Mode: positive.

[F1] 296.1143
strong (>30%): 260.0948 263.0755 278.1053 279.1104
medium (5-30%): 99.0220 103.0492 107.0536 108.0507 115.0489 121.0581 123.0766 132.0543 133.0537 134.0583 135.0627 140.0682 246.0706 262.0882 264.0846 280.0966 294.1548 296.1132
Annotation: Neutral losses: CH4O to 264.0846, C6H10O5 to 134.0583. Elutes at 7.0 min.

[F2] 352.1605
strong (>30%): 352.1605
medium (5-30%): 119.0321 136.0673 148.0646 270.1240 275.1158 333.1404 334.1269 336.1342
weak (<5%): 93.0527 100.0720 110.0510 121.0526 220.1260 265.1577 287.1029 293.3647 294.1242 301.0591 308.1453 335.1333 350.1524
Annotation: Neutral losses: NH3 to 335.1333. Low-mass fragments fit 93.0527 C3H9O3+. Elutes at 6.3 min.

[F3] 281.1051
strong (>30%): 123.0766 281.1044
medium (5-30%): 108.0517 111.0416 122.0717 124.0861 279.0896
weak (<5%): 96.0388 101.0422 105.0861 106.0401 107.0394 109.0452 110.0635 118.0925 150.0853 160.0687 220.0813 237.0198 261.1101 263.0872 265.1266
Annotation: Tentatively Cc1ncc(Cn2c(C)c(CCO)sc2=O)c(N)n1 (C12H16N4O2S, [M+H]+). A better scan would help confirm this. Elutes at 3.8 min.
Chance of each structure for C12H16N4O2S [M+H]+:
  Cc1ncc(Cn2c(C)c(CCO)sc2=O)c(N)n1 (0.57)
  other (0.43)

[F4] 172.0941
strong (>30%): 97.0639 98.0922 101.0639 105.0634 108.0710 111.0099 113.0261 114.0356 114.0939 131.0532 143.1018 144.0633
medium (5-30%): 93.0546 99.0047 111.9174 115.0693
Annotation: Neutral losses: C2H4 to 144.0633, C2H2O3 to 98.0922. Elutes at 5.2 min.

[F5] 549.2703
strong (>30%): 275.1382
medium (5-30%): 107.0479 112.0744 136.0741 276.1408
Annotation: The ion at 275.1382 would be the monomer if this is a proton-bound dimer. Formula candidates: C33H38N2NaO4+ 0.30. Elutes at 6.3 min.

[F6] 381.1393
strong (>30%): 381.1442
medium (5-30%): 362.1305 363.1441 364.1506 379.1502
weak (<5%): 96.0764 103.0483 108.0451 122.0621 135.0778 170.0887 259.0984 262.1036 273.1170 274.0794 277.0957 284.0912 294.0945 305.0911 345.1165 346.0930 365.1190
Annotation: Neutral losses: 2 H2O to 345.1165. Low-mass fragments fit 103.0483 C3H7N2O2+. Elutes at 6.9 min.

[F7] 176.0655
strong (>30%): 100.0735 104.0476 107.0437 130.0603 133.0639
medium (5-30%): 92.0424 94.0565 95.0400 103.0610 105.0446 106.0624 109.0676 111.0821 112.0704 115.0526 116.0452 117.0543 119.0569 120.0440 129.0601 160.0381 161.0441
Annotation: Neutral losses: CH2O2 to 130.0603. Formula candidates: C5H10N3O4+ 0.23. Elutes at 4.0 min.

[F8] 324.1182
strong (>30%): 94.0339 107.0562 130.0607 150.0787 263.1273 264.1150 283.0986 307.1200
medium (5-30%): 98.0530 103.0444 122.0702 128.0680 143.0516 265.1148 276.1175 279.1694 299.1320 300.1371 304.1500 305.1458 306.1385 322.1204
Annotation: Not annotated. Elutes at 5.6 min.

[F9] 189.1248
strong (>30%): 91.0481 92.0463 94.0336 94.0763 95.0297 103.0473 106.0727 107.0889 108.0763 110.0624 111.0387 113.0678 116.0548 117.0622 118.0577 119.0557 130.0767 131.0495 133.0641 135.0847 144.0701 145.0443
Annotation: Unknown. Elutes at 4.1 min.

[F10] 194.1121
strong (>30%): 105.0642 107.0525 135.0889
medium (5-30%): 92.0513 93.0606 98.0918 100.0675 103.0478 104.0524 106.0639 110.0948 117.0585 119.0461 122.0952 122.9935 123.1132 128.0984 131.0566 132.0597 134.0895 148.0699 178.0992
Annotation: Neutral losses: C2H6O to 148.0699, C2H4O2 to 134.0895, C3H9NO2 to 103.0478. Low-mass fragments fit 103.0478 C3H7N2O2+. Elutes at 5.7 min.

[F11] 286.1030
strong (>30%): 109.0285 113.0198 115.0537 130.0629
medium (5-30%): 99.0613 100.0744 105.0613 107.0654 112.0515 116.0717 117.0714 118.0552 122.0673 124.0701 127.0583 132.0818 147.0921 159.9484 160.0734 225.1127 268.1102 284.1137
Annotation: Low-mass fragments fit 116.0717 C5H10NO2+. Elutes at 3.9 min.

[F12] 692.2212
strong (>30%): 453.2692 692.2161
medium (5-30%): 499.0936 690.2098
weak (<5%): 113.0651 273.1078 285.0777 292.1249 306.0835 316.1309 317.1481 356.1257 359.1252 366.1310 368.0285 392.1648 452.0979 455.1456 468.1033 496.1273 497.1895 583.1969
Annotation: Formula candidates: C25H42NO21+ 0.18. Elutes at 6.1 min.

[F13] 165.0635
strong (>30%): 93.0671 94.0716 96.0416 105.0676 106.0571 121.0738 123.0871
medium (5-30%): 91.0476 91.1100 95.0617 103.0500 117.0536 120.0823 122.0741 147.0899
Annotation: Neutral losses: CO2 to 121.0738. Low-mass fragments fit 117.0536 C5H9O3+, 95.0617 C5H7N2+. Elutes at 6.0 min.

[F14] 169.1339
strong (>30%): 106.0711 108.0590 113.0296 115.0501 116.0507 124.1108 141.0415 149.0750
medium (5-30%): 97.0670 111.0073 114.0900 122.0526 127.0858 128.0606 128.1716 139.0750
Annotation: Neutral losses: C3H6 to 127.0858, CH3NO to 124.1108. Elutes at 5.9 min.

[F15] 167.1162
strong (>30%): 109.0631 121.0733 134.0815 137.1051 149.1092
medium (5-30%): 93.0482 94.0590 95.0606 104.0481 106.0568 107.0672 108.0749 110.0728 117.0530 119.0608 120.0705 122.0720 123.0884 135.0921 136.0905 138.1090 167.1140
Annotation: Neutral losses: CH2O to 137.1051, C2H6O to 121.0733. Ion formula probably C9H15N2O+. A better scan would help confirm this. Elutes at 7.4 min.

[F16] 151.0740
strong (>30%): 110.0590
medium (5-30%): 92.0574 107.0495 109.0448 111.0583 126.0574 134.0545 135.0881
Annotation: Ion formula probably C9H11O2+. A better scan would help confirm this. Some main peaks are unassigned, so the spectrum may be mixed. Elutes at 6.8 min.

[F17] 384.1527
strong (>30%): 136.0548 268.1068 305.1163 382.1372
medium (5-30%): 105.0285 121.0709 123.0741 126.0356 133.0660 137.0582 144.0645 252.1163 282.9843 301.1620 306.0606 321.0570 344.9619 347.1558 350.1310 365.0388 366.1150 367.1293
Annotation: Formula candidates: C18H21F3N3O3+ 0.43. Elutes at 4.2 min.

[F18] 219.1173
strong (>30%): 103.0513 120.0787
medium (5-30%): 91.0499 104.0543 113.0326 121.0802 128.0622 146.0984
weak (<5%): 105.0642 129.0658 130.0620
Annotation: Formula candidates: C9H19N2O2S+ 0.38. Elutes at 7.1 min.

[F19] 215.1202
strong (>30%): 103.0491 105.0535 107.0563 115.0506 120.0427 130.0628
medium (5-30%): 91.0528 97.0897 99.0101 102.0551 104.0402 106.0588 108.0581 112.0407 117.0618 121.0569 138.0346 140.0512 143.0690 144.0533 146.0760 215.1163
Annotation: Not annotated. Elutes at 5.6 min.

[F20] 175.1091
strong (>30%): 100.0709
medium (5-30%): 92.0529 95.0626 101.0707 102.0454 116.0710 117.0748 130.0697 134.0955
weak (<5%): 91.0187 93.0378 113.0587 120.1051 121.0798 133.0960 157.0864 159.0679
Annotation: Low-mass fragments fit 116.0710 C5H10NO2+, 101.0707 C4H9N2O+. Elutes at 3.5 min.

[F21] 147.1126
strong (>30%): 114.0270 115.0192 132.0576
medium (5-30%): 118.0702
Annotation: Composition C6H15N2O2+; not identified further. Some main peaks are unassigned, so the spectrum may be mixed. Elutes at 3.9 min.

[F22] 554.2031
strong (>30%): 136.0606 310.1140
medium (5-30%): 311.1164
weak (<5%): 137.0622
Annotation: Formula candidates: C24H37NNaO10S+ 0.12. Elutes at 3.6 min.

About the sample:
Organism or sample type: Streptomyces fradiae
Mass spectrometer: micrOTOF-Q II
Insecticidal activity class: A
Extract: ethyl acetate
Method: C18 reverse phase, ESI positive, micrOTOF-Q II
Medium: A1 liquid medium
Material: bacterial culture extract
Study: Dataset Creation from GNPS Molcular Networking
